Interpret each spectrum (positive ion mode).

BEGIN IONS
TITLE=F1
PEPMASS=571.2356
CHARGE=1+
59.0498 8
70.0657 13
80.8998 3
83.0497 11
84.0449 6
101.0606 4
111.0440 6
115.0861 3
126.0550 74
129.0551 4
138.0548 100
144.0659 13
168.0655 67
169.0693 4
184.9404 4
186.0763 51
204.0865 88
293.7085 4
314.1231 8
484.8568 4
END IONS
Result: By mass alone: 138.0548 C7H8NO2+, 126.0550 C6H8NO2+, 70.0657 C4H8N+. It comes off at 35 s.

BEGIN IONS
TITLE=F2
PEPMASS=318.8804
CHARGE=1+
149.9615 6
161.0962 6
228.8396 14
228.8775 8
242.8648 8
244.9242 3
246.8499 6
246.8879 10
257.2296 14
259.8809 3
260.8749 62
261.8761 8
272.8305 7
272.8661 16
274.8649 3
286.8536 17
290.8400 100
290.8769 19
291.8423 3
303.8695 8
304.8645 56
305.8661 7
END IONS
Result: Reads as inorganic or metal-containing ion. It comes off at 5 s.

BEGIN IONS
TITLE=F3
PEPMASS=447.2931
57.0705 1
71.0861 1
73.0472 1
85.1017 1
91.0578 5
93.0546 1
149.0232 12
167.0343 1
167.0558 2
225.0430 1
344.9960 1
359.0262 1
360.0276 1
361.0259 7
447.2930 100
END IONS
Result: The ion is C21H44NaO8+. Another ion of the same compound would help confirm this. It comes off at 20 s.

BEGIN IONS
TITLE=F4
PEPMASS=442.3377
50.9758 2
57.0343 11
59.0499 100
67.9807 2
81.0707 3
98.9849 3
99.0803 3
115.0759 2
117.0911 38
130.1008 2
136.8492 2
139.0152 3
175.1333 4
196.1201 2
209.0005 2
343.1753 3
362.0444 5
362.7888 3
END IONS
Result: [M+NH4]+ of C21H44O8, probably PPG (7), CC(O)COC(C)COC(C)COC(C)COC(C)COC(C)COC(C)CO. It comes off at 13 s.
Possible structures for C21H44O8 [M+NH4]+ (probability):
- PPG (7), CC(O)COC(C)COC(C)COC(C)COC(C)COC(C)COC(C)CO: 83%
- CC(O)COCC(C)OCC(C)OCC(C)OCC(C)OCC(C)OCC(C)O: 3%
- none of these: 14%

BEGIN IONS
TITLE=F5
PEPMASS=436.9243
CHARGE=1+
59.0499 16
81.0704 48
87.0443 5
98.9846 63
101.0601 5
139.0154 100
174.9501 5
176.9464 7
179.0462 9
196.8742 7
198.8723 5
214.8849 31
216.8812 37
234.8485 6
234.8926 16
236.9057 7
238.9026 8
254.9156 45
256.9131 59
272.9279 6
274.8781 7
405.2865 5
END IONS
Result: Reads as inorganic or metal-containing ion. It comes off at 11 s.

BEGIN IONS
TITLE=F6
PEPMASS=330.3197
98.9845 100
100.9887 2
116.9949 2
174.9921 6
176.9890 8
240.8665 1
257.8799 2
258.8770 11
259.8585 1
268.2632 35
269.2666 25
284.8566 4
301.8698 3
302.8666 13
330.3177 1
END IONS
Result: Best ion formula, uncertain: C19H41N2O2+. The selected precursor is its M+1 isotope peak. It comes off at 10 s.

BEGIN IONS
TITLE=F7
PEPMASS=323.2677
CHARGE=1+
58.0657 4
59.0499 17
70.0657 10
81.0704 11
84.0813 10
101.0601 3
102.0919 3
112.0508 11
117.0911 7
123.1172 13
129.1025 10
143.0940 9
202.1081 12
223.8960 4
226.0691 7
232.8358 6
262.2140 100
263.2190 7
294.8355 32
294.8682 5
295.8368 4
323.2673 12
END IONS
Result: By mass alone: 123.1172 C9H15+, 112.0508 C4H6N3O+, 81.0704 C6H9+. It comes off at 34 s.

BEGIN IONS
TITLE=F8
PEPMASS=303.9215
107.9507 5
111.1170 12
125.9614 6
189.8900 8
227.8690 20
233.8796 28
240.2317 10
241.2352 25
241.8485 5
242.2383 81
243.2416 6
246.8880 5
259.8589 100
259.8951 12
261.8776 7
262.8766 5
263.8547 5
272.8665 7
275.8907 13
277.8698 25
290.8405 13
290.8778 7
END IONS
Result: Reads as inorganic or metal-containing ion. It comes off at 30 s.

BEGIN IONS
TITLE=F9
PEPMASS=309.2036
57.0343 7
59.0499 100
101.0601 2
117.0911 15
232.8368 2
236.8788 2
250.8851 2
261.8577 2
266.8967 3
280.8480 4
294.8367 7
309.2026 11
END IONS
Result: Best ion formula, uncertain: C16H30NaO4+. This spectrum alone may not be enough to confirm it. It comes off at 25 s.
Possible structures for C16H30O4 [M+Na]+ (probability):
- 2,2,4-Trimethyl-1,3-pentadienol diisobutyrate, CC(C)C(=O)OCC(C)(C)C(OC(=O)C(C)C)C(C)C: 43%
- (3-butanoyloxy-2,2,4-trimethylpentyl) butanoate, CCCC(=O)OCC(C)(C)C(OC(=O)CCC)C(C)C: 4%
- 2,4,4-trimethylpentane-1,3-diyl bis(2-methylpropanoate), CC(C)C(=O)OCC(C)C(OC(=O)C(C)C)C(C)(C)C: 4%
- none of these: 49%

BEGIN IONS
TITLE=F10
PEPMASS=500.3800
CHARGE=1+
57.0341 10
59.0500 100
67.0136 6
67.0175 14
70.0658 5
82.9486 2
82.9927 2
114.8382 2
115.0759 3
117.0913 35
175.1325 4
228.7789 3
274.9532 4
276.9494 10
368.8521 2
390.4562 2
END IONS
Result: Tentatively PPG (8), CC(O)COC(C)COC(C)COC(C)COC(C)COC(C)COC(C)COC(C)CO (C24H50O9, [M+NH4]+). Likely class: Organooxygen compounds. It comes off at 33 s.
Possible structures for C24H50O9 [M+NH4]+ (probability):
- PPG (8), CC(O)COC(C)COC(C)COC(C)COC(C)COC(C)COC(C)COC(C)CO: 70%
- CC(O)COC(C)COC(C)COC(C)COCC(C)OCC(C)OCC(C)OCC(C)O: 6%
- none of these: 24%

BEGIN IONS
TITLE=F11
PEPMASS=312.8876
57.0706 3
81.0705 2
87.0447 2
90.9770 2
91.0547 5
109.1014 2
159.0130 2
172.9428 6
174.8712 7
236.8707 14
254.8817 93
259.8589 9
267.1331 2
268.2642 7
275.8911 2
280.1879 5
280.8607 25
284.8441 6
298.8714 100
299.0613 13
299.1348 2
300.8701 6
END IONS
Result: Reads as inorganic or metal-containing ion. It comes off at 5 s.

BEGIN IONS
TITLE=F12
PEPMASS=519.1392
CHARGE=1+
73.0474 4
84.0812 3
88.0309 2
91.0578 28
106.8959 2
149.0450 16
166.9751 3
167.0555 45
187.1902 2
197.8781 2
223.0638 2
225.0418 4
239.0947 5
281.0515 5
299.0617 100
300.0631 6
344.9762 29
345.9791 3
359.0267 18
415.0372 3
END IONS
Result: Reads as siloxane background ion. It comes off at 26 s.

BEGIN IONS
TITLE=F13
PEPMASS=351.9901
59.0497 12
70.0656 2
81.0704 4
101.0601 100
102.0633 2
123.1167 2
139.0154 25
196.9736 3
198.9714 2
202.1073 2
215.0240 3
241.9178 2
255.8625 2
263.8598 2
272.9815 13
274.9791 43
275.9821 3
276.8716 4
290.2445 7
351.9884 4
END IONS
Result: By mass alone: 101.0601 C5H9O2+, 59.0497 C3H7O+. It comes off at 31 s.

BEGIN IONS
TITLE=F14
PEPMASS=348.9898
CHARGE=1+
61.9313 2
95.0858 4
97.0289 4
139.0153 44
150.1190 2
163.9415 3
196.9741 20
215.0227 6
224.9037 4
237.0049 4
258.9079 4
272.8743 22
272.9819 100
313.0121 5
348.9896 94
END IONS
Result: [M+Na]+ of C9H18Cl3O4P; probably Tris(1-chloro-2-propyl)phosphate, CC(CCl)OP(=O)(OC(C)CCl)OC(C)CCl or a near isomer. Likely class: Organic phosphoric acids and derivatives. It comes off at 14 s.
Possible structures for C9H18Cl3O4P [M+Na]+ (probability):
- Tris(1-chloro-2-propyl)phosphate, CC(CCl)OP(=O)(OC(C)CCl)OC(C)CCl: 49%
- Tris(3-chloropropyl) phosphate, O=P(OCCCCl)(OCCCCl)OCCCCl: 7%
- Tris(2-chloropropyl) phosphate, CC(Cl)COP(=O)(OCC(C)Cl)OCC(C)Cl: 6%
- bis(1-chloropropan-2-yl) 2-chloropropyl phosphate, CC(Cl)COP(=O)(OC(C)CCl)OC(C)CCl: 6%
- none of these: 32%

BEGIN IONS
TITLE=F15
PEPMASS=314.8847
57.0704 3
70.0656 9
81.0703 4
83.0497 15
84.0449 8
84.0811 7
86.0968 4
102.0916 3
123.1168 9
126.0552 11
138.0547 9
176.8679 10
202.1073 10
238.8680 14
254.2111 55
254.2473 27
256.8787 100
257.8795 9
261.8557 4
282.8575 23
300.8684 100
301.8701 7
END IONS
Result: Reads as inorganic or metal-containing ion. It comes off at 34 s.

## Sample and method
Species: Bathymodiolus brooksi
MS platform: Q Exactive
Study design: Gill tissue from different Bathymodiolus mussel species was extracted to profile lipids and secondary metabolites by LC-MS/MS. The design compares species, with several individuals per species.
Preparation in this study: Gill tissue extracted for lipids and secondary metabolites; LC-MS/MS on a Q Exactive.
Material: gill tissue
Title: Bathymodiolus comp
